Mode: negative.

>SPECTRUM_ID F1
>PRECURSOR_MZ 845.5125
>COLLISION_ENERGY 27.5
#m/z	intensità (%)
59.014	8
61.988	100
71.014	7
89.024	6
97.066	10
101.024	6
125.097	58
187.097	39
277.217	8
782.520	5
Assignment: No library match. No formula scored well. Fragments with one fitting formula: 125.097 C8H13O-, 101.024 C4H5O3-, 97.066 C6H9O-, 89.024 C3H5O3-, 71.014 C3H3O2-, 59.014 C2H3O2-.

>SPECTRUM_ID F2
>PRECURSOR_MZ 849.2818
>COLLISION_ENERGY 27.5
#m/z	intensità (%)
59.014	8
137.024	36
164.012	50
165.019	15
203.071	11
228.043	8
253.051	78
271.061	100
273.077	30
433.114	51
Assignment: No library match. No formula scored well. Fragments with one fitting formula: 165.019 C8H5O4-, 137.024 C7H5O3-, 59.014 C2H3O2-. Commonly read as 137.024 (hydroxybenzoate), though other structures fit.

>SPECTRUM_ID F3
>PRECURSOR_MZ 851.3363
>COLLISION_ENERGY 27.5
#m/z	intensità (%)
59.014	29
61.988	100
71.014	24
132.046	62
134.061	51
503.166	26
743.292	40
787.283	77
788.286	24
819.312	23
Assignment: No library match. No formula scored well. Neutral losses: CH4O to 819.312. Fragments with one fitting formula: 71.014 C3H3O2-, 59.014 C2H3O2-.

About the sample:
Source given for the study: Arundina graminifolia
MS platform: Q Exactive
Title: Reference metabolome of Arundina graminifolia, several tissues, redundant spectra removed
